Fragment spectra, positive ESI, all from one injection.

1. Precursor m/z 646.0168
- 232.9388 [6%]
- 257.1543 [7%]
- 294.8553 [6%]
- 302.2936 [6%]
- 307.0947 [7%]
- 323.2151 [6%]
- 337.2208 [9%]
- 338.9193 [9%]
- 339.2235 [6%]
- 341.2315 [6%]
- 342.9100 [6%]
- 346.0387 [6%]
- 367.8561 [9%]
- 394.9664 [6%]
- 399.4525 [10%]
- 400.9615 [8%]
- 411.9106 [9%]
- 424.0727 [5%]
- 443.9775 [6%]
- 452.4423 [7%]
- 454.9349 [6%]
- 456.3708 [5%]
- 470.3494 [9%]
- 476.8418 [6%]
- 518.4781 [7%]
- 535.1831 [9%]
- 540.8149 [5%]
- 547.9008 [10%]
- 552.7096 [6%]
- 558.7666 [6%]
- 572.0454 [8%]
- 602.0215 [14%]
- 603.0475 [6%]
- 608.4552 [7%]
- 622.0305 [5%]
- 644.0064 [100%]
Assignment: Tentative composition C24H21BrN7O6S2+. Retention time: 1.1 min.

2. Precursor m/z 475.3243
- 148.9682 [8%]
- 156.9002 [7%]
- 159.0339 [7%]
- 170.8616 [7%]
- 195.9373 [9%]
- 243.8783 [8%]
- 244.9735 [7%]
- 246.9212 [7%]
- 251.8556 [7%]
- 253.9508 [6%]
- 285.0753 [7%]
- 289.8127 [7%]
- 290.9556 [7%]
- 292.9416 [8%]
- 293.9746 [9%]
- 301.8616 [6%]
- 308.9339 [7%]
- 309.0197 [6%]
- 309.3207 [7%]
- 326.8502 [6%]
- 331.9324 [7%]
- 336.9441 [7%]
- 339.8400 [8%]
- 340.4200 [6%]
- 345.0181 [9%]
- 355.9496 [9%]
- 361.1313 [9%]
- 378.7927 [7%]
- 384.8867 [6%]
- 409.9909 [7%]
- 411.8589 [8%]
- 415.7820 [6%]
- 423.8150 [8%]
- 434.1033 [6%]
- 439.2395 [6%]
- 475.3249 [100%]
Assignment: Tentative composition C24H44N4NaO4+. Another ion of the same compound would help confirm this. Retention time: 3.7 min.

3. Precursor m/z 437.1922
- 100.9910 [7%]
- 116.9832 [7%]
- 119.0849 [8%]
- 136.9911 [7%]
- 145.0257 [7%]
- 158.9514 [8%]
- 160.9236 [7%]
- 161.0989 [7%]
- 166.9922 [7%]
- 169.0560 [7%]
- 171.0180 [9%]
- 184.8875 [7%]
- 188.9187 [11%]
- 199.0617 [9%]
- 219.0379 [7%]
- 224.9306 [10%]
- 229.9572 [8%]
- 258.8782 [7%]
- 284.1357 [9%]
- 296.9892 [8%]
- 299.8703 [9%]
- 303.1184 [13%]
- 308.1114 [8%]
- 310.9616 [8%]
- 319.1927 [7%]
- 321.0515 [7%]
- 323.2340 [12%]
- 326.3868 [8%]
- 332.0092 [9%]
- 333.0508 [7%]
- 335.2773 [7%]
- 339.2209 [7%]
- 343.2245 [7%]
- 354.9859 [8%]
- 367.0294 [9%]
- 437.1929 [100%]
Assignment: Tentative composition C24H30NaO6+. This scan alone may not settle the call. Retention time: 7.7 min.

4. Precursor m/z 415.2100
- 47.0103 [7%]
- 93.0713 [6%]
- 97.9777 [8%]
- 105.0676 [7%]
- 107.0853 [25%] <C8H11+>
- 119.0845 [100%] <C9H11+>
- 120.0938 [7%]
- 128.9527 [7%]
- 135.0790 [31%] <C9H11O+>
- 154.8877 [6%]
- 178.9367 [6%]
- 193.0317 [7%]
- 195.8958 [7%]
- 202.0437 [9%]
- 206.8844 [6%]
- 235.8802 [8%]
- 240.8703 [6%]
- 244.1276 [8%]
- 247.0625 [7%]
- 249.0781 [6%]
- 253.0673 [6%]
- 256.8809 [6%]
- 258.9713 [7%]
- 264.9562 [6%]
- 270.9276 [7%]
- 270.9735 [6%]
- 275.8307 [8%]
- 278.8767 [7%]
- 280.9411 [11%]
- 297.1574 [7%]
- 309.3320 [7%]
- 313.2023 [12%]
- 314.2095 [8%]
- 324.9898 [9%]
- 333.2434 [9%]
- 339.8775 [6%]
Assignment: Tentative composition C24H31O6+. Retention time: 7.7 min.

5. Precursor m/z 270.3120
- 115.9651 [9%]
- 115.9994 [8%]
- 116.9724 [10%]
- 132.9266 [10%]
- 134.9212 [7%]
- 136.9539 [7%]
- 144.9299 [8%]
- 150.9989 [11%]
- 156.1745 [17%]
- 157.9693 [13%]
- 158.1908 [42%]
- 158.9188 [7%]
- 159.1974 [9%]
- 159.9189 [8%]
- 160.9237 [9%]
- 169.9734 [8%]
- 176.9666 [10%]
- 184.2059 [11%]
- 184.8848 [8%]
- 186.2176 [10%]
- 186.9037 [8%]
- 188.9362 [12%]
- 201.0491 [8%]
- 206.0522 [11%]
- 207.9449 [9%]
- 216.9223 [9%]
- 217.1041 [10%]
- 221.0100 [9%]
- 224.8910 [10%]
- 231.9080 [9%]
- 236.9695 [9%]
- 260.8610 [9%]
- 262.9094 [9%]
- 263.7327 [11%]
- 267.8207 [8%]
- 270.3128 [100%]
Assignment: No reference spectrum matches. No formula scored well. Retention time: 8.4 min.

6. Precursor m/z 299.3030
- 115.0047 [7%]
- 115.9565 [8%]
- 117.9582 [7%]
- 128.9707 [11%]
- 133.0667 [7%]
- 148.9758 [9%]
- 155.9720 [9%]
- 157.9068 [8%]
- 179.9016 [7%]
- 182.9092 [8%]
- 184.9038 [8%]
- 189.8812 [9%]
- 198.8596 [7%]
- 198.9522 [7%]
- 200.9024 [8%]
- 204.9053 [7%]
- 209.8924 [7%]
- 213.9398 [8%]
- 216.0467 [8%]
- 216.9076 [8%]
- 217.8672 [7%]
- 228.9021 [8%]
- 228.9322 [10%]
- 230.8756 [9%]
- 234.7626 [7%]
- 234.9151 [7%]
- 238.0860 [7%]
- 247.0781 [7%]
- 248.8927 [7%]
- 251.8498 [7%]
- 271.9308 [8%]
- 272.8802 [8%]
- 281.8792 [8%]
- 282.2772 [100%] <C18H36NO+ loss of NH3>
- 283.2799 [25%]
- 284.2755 [8%]
Assignment: Likely formula C18H38N2O ([M+H]+, ion C18H39N2O+). This scan alone may not settle the call. Retention time: 8.4 min.

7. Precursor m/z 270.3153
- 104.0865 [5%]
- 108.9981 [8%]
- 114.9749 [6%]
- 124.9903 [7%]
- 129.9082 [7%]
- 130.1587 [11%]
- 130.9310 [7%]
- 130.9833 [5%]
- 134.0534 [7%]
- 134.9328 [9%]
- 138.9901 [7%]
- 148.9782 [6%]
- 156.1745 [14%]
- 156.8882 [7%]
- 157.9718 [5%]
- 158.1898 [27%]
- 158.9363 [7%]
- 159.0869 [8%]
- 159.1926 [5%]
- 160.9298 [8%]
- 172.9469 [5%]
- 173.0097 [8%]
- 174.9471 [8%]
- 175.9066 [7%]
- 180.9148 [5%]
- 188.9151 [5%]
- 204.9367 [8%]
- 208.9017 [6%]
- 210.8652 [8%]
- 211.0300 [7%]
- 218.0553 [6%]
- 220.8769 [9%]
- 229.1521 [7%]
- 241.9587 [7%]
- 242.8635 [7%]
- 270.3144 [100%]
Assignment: The ion is C18H40N+. Retention time: 8.4 min.

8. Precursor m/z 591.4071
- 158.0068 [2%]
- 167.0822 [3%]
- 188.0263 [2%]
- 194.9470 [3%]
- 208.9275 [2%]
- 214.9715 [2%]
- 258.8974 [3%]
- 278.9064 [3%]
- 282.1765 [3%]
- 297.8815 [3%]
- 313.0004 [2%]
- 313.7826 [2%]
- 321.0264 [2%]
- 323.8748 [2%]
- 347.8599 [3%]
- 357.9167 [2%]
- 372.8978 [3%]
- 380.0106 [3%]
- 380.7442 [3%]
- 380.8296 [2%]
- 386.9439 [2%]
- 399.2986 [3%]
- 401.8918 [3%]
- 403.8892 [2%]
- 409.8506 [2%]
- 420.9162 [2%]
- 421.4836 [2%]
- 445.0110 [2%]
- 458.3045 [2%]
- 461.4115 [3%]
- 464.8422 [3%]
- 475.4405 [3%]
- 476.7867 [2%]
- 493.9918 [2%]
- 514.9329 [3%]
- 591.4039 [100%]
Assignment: Tentative composition C29H60NaO10+. Another ion of the same compound would help confirm this. Retention time: 9.0 min.

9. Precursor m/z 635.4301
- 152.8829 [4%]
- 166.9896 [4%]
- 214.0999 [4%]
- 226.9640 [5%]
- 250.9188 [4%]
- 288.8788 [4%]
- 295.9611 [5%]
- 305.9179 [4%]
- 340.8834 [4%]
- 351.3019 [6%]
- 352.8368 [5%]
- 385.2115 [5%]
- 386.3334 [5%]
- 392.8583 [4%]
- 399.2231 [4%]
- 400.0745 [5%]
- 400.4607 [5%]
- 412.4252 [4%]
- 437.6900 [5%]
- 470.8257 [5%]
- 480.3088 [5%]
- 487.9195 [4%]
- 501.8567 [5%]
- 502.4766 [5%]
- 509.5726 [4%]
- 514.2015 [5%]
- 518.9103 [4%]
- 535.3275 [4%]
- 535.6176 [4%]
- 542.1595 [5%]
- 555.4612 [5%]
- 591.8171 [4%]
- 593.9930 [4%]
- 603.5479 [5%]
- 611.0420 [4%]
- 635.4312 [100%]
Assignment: Tentative composition C31H64NaO11+. Another ion of the same compound would help confirm this. Retention time: 9.0 min.

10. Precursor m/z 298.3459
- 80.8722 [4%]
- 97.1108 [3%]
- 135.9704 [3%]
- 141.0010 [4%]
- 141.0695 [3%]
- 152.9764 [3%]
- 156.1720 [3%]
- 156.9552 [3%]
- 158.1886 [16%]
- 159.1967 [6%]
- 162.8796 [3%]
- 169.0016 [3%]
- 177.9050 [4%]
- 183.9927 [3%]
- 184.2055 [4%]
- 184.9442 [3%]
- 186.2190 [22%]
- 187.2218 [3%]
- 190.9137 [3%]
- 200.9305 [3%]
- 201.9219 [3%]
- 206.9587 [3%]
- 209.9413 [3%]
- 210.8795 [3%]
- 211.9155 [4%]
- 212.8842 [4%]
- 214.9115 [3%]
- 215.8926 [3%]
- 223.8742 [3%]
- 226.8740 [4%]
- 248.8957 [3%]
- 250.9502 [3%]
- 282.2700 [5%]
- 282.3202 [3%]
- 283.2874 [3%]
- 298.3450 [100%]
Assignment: Tentative composition C20H44N+. Retention time: 9.3 min.

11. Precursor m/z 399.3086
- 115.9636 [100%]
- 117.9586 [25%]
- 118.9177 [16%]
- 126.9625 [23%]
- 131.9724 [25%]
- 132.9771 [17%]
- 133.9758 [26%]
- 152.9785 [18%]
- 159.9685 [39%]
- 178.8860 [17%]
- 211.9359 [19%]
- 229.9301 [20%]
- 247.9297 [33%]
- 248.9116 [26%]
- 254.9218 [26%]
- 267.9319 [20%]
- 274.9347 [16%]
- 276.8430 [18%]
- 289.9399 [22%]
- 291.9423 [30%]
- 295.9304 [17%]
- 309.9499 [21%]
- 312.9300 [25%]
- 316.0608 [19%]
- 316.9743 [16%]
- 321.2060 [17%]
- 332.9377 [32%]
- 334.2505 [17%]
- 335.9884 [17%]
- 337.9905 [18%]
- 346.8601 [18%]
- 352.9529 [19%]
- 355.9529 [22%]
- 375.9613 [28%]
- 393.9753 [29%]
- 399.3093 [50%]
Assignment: Tentative composition C21H44NaO5+. Another ion of the same compound would help confirm this. Some main peaks are unassigned, so the spectrum may be mixed. Retention time: 10.0 min.

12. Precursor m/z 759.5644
- 124.0816 [8%]
- 125.0011 [8%]
- 131.0790 [7%]
- 135.0160 [10%]
- 183.9794 [9%]
- 184.0726 [100%] <C5H15NO4P+>
- 185.0739 [17%]
- 190.0294 [10%]
- 249.9111 [10%]
- 266.1009 [8%] <C13H16NO5+>
- 269.1223 [9%]
- 282.1031 [7%]
- 284.1157 [9%]
- 289.0109 [8%]
- 319.8473 [7%]
- 349.9828 [10%]
- 419.2557 [8%] <C21H40O6P+>
- 462.7079 [7%]
- 466.7280 [7%]
- 475.2150 [8%]
- 501.6875 [9%]
- 511.2544 [8%]
- 514.3687 [8%]
- 515.8096 [8%]
- 519.2460 [7%]
- 527.4550 [8%] <C32H64O3P+>
- 528.5663 [7%]
- 532.2882 [7%]
- 547.9305 [9%]
- 574.2867 [8%]
- 593.7216 [8%]
- 603.4845 [8%]
- 634.8897 [9%]
- 651.3278 [8%]
- 691.6844 [7%]
- 733.9333 [8%]
Assignment: Tentative composition C41H80N2O8P+. Retention time: 10.6 min.

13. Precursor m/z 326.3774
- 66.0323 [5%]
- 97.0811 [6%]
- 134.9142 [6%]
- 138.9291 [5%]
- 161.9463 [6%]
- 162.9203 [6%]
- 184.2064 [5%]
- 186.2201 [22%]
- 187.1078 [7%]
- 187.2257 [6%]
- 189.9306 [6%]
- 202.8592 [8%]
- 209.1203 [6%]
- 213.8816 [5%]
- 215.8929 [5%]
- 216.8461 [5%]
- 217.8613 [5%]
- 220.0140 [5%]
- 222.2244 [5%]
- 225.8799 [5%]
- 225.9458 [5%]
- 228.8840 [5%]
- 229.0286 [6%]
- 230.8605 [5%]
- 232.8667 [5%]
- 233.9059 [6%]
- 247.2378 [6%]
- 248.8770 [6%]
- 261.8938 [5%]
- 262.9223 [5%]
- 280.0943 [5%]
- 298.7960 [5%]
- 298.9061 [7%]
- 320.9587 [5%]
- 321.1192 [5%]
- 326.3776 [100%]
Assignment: Tentative composition C22H48N+. Retention time: 10.6 min.

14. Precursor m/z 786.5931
- 136.0609 [8%] <C4H10NO4+>
- 183.1517 [8%]
- 184.0714 [100%] <C5H15NO4P+>
- 185.0780 [14%]
- 186.0747 [9%]
- 187.1431 [12%]
- 225.9128 [9%]
- 230.9451 [8%]
- 299.9598 [8%]
- 304.0202 [10%]
- 339.2941 [8%]
- 356.1906 [7%]
- 400.1899 [7%]
- 411.9524 [9%]
- 413.2461 [8%]
- 427.7417 [10%]
- 472.4854 [10%] <C33H62N+>
- 476.4521 [9%]
- 485.5879 [9%]
- 495.7184 [8%]
- 506.7730 [8%]
- 516.8947 [7%]
- 532.1273 [8%]
- 552.9498 [8%]
- 553.3196 [8%]
- 577.3716 [10%]
- 581.3285 [9%]
- 588.4134 [8%]
- 631.4240 [9%]
- 667.5231 [8%]
- 684.1414 [7%]
- 684.4329 [8%]
- 692.7418 [9%]
- 695.0748 [9%]
- 697.4117 [8%]
- 715.9711 [10%]
Assignment: Tentative composition C44H85NO8P+. This scan alone may not settle the call. Retention time: 10.7 min.

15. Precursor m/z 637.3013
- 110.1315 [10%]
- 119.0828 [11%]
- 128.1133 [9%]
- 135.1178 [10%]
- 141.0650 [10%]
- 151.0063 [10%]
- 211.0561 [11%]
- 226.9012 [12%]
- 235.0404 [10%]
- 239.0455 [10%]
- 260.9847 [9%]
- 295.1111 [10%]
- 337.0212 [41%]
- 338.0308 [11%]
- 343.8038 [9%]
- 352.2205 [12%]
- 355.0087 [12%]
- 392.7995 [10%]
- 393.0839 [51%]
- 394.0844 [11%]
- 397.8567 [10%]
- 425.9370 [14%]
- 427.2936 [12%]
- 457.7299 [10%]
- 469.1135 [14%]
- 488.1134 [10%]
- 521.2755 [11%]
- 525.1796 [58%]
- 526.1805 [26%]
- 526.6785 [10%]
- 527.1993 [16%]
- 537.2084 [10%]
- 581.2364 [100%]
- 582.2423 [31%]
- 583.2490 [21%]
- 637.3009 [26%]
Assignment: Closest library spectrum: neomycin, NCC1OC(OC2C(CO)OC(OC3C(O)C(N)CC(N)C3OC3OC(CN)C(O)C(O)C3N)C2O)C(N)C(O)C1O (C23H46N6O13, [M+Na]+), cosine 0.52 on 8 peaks; too weak to name it. No formula scored well. Mass differences fit C4H8 to 581.2364. Retention time: 11.7 min.

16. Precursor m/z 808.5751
- 124.9988 [8%] <C2H6O4P+>
- 133.0987 [13%]
- 165.9266 [9%]
- 184.0748 [100%] <C12H10NO+>
- 186.0883 [12%] <C5H17NO4P+>
- 204.9195 [10%]
- 207.9972 [24%]
- 217.8819 [9%]
- 337.2737 [10%] <C21H37O3+>
- 354.6935 [8%]
- 367.9451 [10%]
- 371.2164 [11%] <C16H36O7P+>
- 421.8024 [12%]
- 443.2496 [8%]
- 467.2526 [9%]
- 481.0638 [9%]
- 504.6696 [9%]
- 522.3617 [11%]
- 527.6606 [10%]
- 529.6558 [10%]
- 560.1848 [8%]
- 575.5274 [9%]
- 576.6786 [10%]
- 624.4869 [15%]
- 625.5235 [9%]
- 626.5229 [12%] <C37H73NO4P+>
- 626.6124 [10%]
- 627.5483 [10%] <C38H76O4P+>
- 630.5143 [8%]
- 675.5741 [11%] <C39H79O8+>
- 689.5034 [12%]
- 745.5222 [10%]
- 749.4793 [9%]
- 750.5355 [10%]
- 751.5099 [16%] <C39H76O11P+ loss of C3H7N>
- 806.5919 [9%]
Assignment: Tentative composition C42H83NO11P+. This scan alone may not settle the call. Retention time: 12.9 min.
Ranked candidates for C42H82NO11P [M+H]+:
CCCCCCCCCCCCCCCC(=O)OCC(COP(=O)([O-])OCC[N+](C)(C)C)OC(=O)CCCCCCCC1OOC(CCCCCCCC)O1 27%
none of these 73%

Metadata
Source: Homo sapiens
Mass spectrometer: maXis
Material: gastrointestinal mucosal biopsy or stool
Method: aqueous extract, maXis
Study: Human dataset
MassIVE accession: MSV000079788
